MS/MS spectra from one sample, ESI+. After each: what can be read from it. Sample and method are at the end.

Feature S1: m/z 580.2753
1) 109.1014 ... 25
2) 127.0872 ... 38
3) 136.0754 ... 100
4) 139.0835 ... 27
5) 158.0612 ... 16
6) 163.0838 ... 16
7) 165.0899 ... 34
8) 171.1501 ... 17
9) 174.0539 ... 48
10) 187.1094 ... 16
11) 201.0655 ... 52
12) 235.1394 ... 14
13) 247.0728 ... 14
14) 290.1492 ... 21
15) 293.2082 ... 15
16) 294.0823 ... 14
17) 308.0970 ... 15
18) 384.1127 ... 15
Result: Small ions: 171.1501 C9H19N2O+, 127.0872 C6H11N2O+, 109.1014 C8H13+. tR 7.7 min.

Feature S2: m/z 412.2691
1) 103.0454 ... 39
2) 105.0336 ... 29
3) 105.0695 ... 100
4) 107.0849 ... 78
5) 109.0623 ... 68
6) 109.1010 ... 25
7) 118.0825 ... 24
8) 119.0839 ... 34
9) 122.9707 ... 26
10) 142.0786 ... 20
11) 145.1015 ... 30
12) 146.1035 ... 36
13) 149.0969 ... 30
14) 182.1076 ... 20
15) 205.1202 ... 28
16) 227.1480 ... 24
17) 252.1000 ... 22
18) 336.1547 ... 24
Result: Best ion formula, uncertain: C22H38NO6+. Estimated probability 0.82. tR 7.7 min.
Peak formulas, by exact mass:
  105.0336 = C7H5O+
  105.0695 = C8H9+
  107.0849 = C8H11+
  109.1010 = C8H13+
  119.0839 = C9H11+
  145.1015 = C11H13+
  149.0969 = C10H13O+
  205.1202 = C13H17O2+

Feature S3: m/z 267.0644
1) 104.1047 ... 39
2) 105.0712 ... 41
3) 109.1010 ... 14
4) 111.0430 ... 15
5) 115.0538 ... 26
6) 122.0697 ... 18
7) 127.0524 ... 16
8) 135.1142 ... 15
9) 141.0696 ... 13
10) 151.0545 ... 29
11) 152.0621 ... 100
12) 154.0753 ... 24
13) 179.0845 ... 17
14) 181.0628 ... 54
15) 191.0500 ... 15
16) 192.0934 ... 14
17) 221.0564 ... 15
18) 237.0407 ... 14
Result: Best ion formula, uncertain: C16H11O4+. Estimated probability 0.85. tR 7.7 min.
Peak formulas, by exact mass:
  115.0538 = C9H7+
  127.0524 = C10H7+
  151.0545 = C12H7+
  179.0845 = C14H11+ (loss of C2O4)
  181.0628 = C13H9O+ (loss of C3H2O3)
Chance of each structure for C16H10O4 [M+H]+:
  xenygloxal, O=CC(=O)c1ccc(-c2ccc(C(=O)C=O)cc2)cc1, p=23%
  not listed, p=77%

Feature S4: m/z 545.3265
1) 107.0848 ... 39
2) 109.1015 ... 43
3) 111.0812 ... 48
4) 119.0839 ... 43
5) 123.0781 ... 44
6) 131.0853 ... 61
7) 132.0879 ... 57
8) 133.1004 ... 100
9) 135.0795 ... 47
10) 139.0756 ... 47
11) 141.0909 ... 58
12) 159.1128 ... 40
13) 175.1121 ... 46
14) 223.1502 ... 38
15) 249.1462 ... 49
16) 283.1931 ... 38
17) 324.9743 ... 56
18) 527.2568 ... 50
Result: Small ions: 131.0853 C10H11+, 111.0812 C7H11O+, 109.1015 C8H13+. tR 7.8 min.

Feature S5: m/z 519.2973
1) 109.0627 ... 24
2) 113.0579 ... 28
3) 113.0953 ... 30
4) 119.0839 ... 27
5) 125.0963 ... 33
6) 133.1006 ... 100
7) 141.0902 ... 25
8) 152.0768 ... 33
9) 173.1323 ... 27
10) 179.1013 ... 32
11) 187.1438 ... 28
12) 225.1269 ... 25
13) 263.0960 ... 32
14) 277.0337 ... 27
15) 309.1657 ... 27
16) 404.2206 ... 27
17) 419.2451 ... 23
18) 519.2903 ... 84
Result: Small ions: 173.1323 C13H17+. tR 7.8 min.

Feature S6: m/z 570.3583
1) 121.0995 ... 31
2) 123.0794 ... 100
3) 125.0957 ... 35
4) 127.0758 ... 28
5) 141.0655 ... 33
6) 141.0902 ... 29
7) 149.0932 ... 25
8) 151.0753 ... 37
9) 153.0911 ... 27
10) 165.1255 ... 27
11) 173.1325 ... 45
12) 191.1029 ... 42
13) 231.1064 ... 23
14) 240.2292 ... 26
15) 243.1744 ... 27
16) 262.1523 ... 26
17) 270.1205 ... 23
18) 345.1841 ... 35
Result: Small ions: 173.1325 C13H17+, 127.0758 C7H11O2+. tR 7.8 min.

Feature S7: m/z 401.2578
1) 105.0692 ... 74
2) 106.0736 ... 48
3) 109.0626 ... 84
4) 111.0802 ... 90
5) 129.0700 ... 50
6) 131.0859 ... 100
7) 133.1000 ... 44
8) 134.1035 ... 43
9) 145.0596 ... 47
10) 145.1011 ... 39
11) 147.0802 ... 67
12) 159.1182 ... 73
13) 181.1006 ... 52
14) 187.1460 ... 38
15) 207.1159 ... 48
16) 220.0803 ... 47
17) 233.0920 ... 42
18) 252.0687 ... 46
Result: Small ions: 145.1011 C11H13+, 145.0596 C5H9N2O3+, 131.0859 C10H11+, 129.0700 C10H9+. tR 7.8 min.

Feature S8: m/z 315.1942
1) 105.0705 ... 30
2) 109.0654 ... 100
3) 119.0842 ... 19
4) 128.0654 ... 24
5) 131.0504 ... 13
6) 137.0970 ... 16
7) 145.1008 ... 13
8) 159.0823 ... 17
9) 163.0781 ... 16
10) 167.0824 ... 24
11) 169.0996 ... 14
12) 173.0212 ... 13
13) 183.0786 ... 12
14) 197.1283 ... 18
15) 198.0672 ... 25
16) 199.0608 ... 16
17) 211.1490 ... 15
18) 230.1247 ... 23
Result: Likely formula C20H26O3 ([M+H]+, ion C20H27O3+). Estimated probability 0.81. tR 7.8 min.
Peak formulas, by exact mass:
  105.0705 = C8H9+
  109.0654 = C7H9O+
  119.0842 = C9H11+
  145.1008 = C11H13+
  169.0996 = C13H13+
  183.0786 = C13H11O+
  211.1490 = C16H19+

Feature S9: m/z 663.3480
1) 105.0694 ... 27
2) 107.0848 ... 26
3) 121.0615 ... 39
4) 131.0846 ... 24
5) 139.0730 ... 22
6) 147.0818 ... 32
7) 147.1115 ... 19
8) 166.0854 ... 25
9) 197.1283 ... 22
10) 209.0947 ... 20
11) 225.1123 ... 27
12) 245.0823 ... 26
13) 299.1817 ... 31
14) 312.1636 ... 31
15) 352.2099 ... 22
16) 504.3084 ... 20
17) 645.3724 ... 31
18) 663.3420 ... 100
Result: Small ions: 147.1115 C6H15N2O2+, 105.0694 C8H9+. tR 7.8 min.

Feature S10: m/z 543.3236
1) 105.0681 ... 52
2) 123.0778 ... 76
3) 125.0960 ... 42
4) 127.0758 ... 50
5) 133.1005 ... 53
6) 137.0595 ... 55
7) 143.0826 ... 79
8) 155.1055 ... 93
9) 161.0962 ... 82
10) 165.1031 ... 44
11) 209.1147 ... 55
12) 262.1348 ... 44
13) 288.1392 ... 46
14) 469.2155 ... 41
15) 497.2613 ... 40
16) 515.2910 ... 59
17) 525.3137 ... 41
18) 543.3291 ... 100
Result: Precursor loses H2O to 525.3137, C2H4 to 515.2910. Small ions: 127.0758 C7H11O2+. tR 7.9 min.

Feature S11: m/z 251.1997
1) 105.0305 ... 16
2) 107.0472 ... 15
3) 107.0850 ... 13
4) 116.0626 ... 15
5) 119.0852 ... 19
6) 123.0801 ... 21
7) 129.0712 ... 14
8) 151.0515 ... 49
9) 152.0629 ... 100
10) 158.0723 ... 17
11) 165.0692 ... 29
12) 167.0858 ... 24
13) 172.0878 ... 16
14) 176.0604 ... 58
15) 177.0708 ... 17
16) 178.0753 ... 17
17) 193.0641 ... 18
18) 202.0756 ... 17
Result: Small ions: 119.0852 C9H11+, 107.0850 C8H11+. tR 7.9 min.

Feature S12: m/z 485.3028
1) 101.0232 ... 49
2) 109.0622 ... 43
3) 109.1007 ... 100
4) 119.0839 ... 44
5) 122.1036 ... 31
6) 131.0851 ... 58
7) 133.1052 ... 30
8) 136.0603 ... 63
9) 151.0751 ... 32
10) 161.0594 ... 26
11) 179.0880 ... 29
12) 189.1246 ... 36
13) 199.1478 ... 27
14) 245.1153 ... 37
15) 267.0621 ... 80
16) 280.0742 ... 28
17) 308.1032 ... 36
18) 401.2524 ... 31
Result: Small ions: 131.0851 C10H11+, 109.1007 C8H13+, 101.0232 C4H5O3+. tR 7.9 min.

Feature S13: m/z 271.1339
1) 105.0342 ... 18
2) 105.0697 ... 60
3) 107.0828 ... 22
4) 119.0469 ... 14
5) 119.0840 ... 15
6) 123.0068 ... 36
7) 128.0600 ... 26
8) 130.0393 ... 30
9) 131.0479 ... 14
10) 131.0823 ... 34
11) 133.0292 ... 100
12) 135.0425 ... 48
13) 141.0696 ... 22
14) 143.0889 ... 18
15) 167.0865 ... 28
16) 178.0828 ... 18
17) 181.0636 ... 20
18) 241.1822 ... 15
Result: Best ion formula, uncertain: C17H19O3+. Estimated probability 0.59. tR 7.9 min.
Peak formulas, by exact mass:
  105.0342 = C7H5O+
  105.0697 = C8H9+
  119.0840 = C9H11+
  131.0479 = C9H7O+
  133.0292 = C8H5O2+
  135.0425 = C8H7O2+
  141.0696 = C11H9+
  181.0636 = C13H9O+ (loss of C4H10O2)

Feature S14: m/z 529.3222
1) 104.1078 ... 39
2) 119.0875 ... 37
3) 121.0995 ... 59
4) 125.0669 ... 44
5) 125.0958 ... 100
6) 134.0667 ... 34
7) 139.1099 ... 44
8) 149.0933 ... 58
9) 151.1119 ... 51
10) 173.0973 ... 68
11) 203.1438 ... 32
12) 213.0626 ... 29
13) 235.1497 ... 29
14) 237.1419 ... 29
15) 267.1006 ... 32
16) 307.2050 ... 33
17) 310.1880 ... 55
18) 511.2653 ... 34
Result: Small ions: 104.1078 C5H14NO+. Often a marker: 104.1078 (choline); isomers are possible. tR 7.9 min.

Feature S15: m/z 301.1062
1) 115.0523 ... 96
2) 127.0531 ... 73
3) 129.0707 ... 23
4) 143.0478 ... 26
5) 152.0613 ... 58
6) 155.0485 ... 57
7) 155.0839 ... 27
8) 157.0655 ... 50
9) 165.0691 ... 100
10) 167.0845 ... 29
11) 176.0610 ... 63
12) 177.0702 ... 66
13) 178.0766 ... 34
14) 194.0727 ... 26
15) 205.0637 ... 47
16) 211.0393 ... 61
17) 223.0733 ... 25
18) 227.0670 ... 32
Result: Likely formula C17H16O5 ([M+H]+, ion C17H17O5+). Estimated probability 0.83. tR 7.9 min.
Peak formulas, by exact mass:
  127.0531 = C10H7+
  129.0707 = C10H9+
  143.0478 = C10H7O+
  155.0485 = C11H7O+
  155.0839 = C12H11+
  157.0655 = C11H9O+
  165.0691 = C13H9+
  167.0845 = C13H11+
  177.0702 = C14H9+
  205.0637 = C15H9O+ (loss of C2H8O4)
  211.0393 = C13H7O3+ (loss of C4H10O2)
  223.0733 = C15H11O2+ (loss of C2H6O3)

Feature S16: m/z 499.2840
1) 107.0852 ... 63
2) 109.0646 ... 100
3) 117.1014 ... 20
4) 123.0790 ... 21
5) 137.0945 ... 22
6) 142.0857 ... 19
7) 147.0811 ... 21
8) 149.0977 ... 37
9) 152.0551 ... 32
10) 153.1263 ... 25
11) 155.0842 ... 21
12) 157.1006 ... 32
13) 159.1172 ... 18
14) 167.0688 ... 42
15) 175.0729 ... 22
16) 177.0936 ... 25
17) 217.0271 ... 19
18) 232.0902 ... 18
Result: Best ion formula, uncertain: C22H39N6O7+. The call may need more than this one scan. Estimated probability 0.57. tR 7.9 min.
Peak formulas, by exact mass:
  107.0852 = C8H11+
  109.0646 = C7H9O+
  117.1014 = C5H13N2O+
  123.0790 = C8H11O+
  142.0857 = C7H12NO2+
  147.0811 = C10H11O+
  153.1263 = C10H17O+
  155.0842 = C12H11+
  157.1006 = C12H13+
  159.1172 = C12H15+
  167.0688 = C9H11O3+
  175.0729 = C7H7N6+

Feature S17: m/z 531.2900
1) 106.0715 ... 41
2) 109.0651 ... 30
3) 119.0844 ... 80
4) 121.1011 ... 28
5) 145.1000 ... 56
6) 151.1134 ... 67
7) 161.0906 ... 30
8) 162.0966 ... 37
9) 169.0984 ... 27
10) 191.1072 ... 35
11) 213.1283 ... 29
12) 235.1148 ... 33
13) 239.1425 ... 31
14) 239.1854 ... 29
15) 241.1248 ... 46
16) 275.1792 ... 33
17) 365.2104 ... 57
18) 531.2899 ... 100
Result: Small ions: 161.0906 C6H13N2O3+. tR 8.0 min.

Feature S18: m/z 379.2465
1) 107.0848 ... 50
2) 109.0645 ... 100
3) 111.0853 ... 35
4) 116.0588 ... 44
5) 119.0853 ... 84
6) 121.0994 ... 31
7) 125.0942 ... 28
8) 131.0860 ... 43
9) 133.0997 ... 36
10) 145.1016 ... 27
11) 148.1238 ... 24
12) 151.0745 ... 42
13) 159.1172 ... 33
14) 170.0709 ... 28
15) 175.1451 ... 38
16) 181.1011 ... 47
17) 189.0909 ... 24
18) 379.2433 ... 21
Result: Best ion formula, uncertain: C22H35O5+. Estimated probability 0.82. tR 8.0 min.
Peak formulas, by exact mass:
  107.0848 = C8H11+
  109.0645 = C7H9O+
  119.0853 = C9H11+
  125.0942 = C8H13O+
  131.0860 = C10H11+
  145.1016 = C11H13+
  151.0745 = C9H11O2+
  159.1172 = C12H15+
  181.1011 = C14H13+
  189.0909 = C12H13O2+
  379.2433 = C22H35O5+ (precursor)

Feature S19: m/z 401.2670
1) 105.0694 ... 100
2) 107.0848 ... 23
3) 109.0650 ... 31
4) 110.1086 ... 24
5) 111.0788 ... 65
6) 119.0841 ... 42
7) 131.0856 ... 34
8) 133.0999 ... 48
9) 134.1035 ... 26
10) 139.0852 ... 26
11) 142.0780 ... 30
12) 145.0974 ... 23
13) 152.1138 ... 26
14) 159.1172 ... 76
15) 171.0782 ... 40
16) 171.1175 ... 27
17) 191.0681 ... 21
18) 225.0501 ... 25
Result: Best ion formula, uncertain: C25H37O4+. Estimated probability 0.66. tR 8.0 min.
Peak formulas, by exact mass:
  105.0694 = C8H9+
  107.0848 = C8H11+
  109.0650 = C7H9O+
  111.0788 = C7H11O+
  119.0841 = C9H11+
  131.0856 = C10H11+
  159.1172 = C12H15+
  171.1175 = C13H15+
  191.0681 = C11H11O3+
Chance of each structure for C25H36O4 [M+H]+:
  Ophiobolin A, CC(C)=CC1CC(C)C2(CCC3(C)CC4C(C(=O)CC4(C)O)C(C=O)=CCC32)O1, p=46%
  not listed, p=54%

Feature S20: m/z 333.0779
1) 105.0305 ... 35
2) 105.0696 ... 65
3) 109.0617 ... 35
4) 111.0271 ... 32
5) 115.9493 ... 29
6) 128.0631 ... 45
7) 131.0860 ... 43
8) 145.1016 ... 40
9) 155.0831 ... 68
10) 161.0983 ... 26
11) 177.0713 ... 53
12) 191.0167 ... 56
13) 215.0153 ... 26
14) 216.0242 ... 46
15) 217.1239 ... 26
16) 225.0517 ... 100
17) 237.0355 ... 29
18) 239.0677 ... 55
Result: Small ions: 145.1016 C11H13+, 131.0860 C10H11+, 105.0696 C8H9+. tR 8.0 min.

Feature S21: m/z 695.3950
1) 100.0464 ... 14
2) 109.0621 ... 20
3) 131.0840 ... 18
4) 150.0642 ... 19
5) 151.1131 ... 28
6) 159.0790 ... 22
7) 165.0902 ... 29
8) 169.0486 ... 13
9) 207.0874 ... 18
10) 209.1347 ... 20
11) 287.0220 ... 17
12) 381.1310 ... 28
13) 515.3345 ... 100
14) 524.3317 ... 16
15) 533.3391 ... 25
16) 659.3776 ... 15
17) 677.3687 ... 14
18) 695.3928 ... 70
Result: Precursor loses C6H10O5 to 533.3391, C6H12O6 to 515.3345. tR 8.0 min.

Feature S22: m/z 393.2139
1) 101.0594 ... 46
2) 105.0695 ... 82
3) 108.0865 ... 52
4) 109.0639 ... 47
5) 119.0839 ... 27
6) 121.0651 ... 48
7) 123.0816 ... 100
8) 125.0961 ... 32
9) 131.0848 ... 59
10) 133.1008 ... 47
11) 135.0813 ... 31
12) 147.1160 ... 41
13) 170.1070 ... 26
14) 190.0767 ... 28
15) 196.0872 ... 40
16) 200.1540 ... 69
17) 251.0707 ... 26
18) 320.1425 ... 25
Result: Small ions: 105.0695 C8H9+. tR 8.0 min.

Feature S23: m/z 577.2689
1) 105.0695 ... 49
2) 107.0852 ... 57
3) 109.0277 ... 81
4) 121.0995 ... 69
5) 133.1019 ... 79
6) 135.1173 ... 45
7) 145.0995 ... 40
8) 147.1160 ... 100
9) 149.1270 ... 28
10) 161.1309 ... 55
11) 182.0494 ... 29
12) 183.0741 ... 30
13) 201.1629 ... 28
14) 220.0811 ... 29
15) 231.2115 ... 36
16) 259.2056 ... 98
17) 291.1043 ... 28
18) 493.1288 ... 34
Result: Small ions: 149.1270 C6H17N2O2+, 135.1173 C10H15+, 107.0852 C8H11+, 105.0695 C8H9+. tR 8.1 min.

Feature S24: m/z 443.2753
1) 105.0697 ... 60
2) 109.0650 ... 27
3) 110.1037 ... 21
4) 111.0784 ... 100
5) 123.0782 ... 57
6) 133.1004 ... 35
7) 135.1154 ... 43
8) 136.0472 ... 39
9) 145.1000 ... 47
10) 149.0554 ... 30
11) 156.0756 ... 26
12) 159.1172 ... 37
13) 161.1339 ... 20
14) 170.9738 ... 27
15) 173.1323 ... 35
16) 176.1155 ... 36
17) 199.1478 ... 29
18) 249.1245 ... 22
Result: Small ions: 173.1323 C13H17+, 159.1172 C12H15+, 105.0697 C8H9+. tR 8.1 min.

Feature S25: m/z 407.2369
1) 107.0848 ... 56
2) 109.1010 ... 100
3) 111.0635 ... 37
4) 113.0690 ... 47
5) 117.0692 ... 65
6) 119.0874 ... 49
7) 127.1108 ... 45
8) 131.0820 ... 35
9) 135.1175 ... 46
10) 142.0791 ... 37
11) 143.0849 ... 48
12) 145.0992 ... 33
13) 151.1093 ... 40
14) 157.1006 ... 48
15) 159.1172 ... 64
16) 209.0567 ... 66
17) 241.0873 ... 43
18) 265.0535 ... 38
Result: Small ions: 159.1172 C12H15+, 157.1006 C12H13+, 143.0849 C11H11+, 135.1175 C10H15+, 109.1010 C8H13+. tR 8.1 min.

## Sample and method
Species: Oldenlandia diffusa
MS platform: 6545 Q-TOF LC/MS
Preparation in this study: 50% ethanol extract; LC-Q-TOF (Agilent 6545), positive ion mode, data-dependent acquisition.
Extract: 50% ethanol
Material: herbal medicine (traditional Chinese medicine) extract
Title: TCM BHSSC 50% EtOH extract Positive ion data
